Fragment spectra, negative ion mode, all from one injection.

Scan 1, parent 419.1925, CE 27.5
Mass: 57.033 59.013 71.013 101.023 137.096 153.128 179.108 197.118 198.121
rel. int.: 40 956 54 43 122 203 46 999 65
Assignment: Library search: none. Tentative formulas, best first: C21H28FN4O2S- (score 0.73, explains 91%). Top candidate: [M-H]- of C21H29FN4O2S.

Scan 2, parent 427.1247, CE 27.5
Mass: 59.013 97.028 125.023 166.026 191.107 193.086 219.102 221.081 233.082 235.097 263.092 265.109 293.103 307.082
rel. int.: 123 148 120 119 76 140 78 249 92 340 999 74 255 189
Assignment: Tentative composition C19H23O11-.
Peak formulas, by exact mass: 191.107 = C12H15O2-; 193.086 = C11H13O3-; 221.081 = C12H13O4-; 233.082 = C13H13O4-; 235.097 = C13H15O4-; 263.092 = C14H15O5-; 265.109 = C14H17O5-; 293.103 = C15H17O6-; 307.082 = C15H15O7-

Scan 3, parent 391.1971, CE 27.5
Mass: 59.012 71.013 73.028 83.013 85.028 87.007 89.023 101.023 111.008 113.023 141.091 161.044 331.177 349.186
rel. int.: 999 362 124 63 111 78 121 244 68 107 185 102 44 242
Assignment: Tentative composition C18H31O9-. The call may need more than this one scan.

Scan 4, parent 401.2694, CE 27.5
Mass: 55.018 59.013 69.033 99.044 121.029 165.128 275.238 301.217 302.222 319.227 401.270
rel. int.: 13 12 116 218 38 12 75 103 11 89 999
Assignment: Composition C25H37O4-; not identified further.

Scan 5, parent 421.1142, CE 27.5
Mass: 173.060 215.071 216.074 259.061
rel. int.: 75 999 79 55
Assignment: C20H21O10-; most likely C20H22O10 as [M-H]-. No structure assigned.
Peak formulas, by exact mass: 173.060 = C11H9O2-; 215.071 = C13H11O3-; 259.061 = C14H11O5-

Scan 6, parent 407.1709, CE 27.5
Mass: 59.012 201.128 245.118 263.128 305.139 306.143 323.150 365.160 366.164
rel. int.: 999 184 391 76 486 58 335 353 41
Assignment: C21H27O8-; most likely C21H28O8 as [M-H]-. No structure assigned.
Peak formulas, by exact mass: 201.128 = C14H17O-; 245.118 = C15H17O3-; 263.128 = C15H19O4-; 305.139 = C17H21O5-; 323.150 = C17H23O6- (loss of C4H4O2); 365.160 = C19H25O7- (loss of C2H2O)

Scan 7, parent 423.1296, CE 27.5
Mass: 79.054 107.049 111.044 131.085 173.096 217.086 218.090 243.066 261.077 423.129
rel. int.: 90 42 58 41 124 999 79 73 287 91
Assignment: C20H23O10-; most likely C20H24O10 as [M-H]-. No structure assigned.
Peak formulas, by exact mass: 217.086 = C13H13O3-; 243.066 = C14H11O4-; 261.077 = C14H13O5-; 423.129 = C20H23O10- (precursor)

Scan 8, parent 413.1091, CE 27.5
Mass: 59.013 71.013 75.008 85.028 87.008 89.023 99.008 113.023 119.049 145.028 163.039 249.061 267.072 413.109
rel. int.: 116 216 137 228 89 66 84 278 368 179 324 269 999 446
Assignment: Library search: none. Tentative formulas, best first: C20H18FN4O3S- (score 0.81, explains 95%). Top candidate: [M-H]- of C20H19FN4O3S.

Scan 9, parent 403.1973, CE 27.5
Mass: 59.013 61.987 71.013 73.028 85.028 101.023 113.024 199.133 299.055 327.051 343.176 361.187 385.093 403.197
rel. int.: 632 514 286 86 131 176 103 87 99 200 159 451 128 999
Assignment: Tentative composition C19H31O9-. The call may need more than this one scan.

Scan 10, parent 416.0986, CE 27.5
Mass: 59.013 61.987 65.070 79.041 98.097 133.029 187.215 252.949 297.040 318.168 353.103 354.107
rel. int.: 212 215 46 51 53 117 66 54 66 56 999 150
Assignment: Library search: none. Tentative formulas, best first: C18H18ClF3N3O3- (score 0.32, explains 57%).

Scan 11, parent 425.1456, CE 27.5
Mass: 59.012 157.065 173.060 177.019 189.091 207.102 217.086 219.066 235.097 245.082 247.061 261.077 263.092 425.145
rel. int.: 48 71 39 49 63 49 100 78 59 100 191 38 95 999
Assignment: Tentative composition C20H25O10-.
Peak formulas, by exact mass: 173.060 = C11H9O2-; 177.019 = C9H5O4-; 189.091 = C12H13O2-; 207.102 = C12H15O3-; 217.086 = C13H13O3-; 219.066 = C12H11O4-; 235.097 = C13H15O4-; 245.082 = C14H13O4-; 247.061 = C13H11O5-; 261.077 = C14H13O5-; 263.092 = C14H15O5-; 425.145 = C20H25O10- (precursor)

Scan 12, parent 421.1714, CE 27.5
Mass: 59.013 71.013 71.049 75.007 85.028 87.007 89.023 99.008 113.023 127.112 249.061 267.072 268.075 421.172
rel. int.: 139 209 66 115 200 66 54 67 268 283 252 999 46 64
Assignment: Tentative composition C18H29O11-.
Peak formulas, by exact mass: 249.061 = C9H13O8-; 267.072 = C9H15O9-; 421.172 = C18H29O11- (precursor)

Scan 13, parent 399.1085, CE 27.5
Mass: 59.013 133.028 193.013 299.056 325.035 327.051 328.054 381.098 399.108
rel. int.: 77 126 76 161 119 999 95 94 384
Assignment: C21H19O8-; most likely C21H20O8 as [M-H]-. No structure assigned.
Peak formulas, by exact mass: 193.013 = C9H5O5-; 299.056 = C16H11O6-; 325.035 = C17H9O7- (loss of C4H10O); 327.051 = C17H11O7- (loss of C4H8O); 381.098 = C21H17O7- (loss of H2O); 399.108 = C21H19O8- (precursor)

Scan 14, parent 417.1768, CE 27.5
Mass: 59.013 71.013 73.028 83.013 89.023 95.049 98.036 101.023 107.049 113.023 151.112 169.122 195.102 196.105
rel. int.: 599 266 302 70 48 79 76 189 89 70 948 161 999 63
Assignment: C19H29O10-; most likely C19H30O10 as [M-H]-. No structure assigned.

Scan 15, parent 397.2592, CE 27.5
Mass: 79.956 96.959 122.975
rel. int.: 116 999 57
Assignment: Tentative composition C22H37O6-. Much of the strong signal is not assigned to this ion.

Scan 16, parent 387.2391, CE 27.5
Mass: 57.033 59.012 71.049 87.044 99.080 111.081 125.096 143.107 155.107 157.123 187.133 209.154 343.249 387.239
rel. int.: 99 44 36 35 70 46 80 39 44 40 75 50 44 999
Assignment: Tentative composition C20H35O7-.

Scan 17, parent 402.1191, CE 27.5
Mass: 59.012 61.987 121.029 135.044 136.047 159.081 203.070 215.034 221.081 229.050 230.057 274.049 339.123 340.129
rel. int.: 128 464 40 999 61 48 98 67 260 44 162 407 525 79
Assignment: Tentative composition C20H20NO8-.

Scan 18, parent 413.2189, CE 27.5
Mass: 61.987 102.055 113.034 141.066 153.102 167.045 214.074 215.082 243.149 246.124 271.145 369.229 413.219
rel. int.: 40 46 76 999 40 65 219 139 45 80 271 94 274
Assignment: Tentative composition C22H29N4O4-.

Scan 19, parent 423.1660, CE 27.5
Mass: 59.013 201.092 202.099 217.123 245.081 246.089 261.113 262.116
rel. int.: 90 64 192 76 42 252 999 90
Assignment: C21H27O9-; most likely C21H28O9 as [M-H]-. No structure assigned.
Peak formulas, by exact mass: 201.092 = C13H13O2-; 202.099 = C13H14O2-•; 217.123 = C14H17O2-; 245.081 = C14H13O4-; 246.089 = C14H14O4-•; 261.113 = C15H17O4-

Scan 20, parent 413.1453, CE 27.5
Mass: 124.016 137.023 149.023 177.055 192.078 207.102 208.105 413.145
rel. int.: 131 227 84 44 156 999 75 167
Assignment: C19H25O10-; most likely C19H26O10 as [M-H]-. No structure assigned.
Peak formulas, by exact mass: 149.023 = C8H5O3-; 177.055 = C10H9O3-; 192.078 = C11H12O3-•; 207.102 = C12H15O3-; 413.145 = C19H25O10- (precursor)

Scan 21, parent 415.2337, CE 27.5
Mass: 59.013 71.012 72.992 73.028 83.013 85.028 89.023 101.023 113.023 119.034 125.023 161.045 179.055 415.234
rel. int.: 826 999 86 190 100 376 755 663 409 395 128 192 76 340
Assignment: Tentative composition C21H35O8-. The call may need more than this one scan.

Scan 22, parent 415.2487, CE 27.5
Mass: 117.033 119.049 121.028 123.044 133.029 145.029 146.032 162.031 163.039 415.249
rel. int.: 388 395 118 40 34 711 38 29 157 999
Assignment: C25H35O5-; most likely C25H36O5 as [M-H]-. No structure assigned.

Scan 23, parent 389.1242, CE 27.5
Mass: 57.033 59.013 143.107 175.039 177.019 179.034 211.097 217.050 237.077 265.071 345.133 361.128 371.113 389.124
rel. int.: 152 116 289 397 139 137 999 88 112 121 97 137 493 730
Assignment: C20H21O8-; most likely C20H22O8 as [M-H]-. No structure assigned.
Peak formulas, by exact mass: 175.039 = C10H7O3-; 177.019 = C9H5O4-; 211.097 = C11H15O4-; 217.050 = C12H9O4-; 237.077 = C12H13O5-; 265.071 = C13H13O6-; 371.113 = C20H19O7- (loss of H2O); 389.124 = C20H21O8- (precursor)
Candidates for C20H22O8 [M-H]-, with the chance of each: COC(C)(C)Cc1c(O)cc2c(c1O)C(=O)C(O)C(c1ccc(O)c(O)c1)O2: 0.14; other: 0.86

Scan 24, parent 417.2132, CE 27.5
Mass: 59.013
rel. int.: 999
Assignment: Tentative composition C20H33O9-.

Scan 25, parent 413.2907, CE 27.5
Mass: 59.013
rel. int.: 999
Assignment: C23H41O6-; most likely C23H42O6 as [M-H]-. No structure assigned.

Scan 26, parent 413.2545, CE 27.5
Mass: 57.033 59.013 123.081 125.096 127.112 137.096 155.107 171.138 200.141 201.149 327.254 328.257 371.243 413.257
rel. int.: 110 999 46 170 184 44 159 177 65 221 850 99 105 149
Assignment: Tentative composition C22H37O7-.
Peak formulas, by exact mass: 155.107 = C9H15O2-; 171.138 = C10H19O2-; 201.149 = C11H21O3-; 327.254 = C19H35O4- (loss of C3H2O3); 371.243 = C20H35O6- (loss of C2H2O); 413.257 = C22H37O7- (precursor)

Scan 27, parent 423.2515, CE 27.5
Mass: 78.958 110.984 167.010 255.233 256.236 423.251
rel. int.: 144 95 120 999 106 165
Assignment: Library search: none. Tentative formulas, best first: C20H40O7P- (score 0.24, explains 40%).

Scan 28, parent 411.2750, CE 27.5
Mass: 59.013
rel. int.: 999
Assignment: C23H39O6-; most likely C23H40O6 as [M-H]-. No structure assigned.

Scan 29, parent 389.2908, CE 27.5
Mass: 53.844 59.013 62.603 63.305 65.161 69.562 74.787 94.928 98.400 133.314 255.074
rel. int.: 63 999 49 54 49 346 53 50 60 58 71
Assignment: Tentative composition C21H41O6-.

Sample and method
Species named by the depositors: Cyperus rotundus
Acquired on: Q Exactive
Title: Reference metabolome of Cyperus rotundus, several tissues, redundant spectra removed
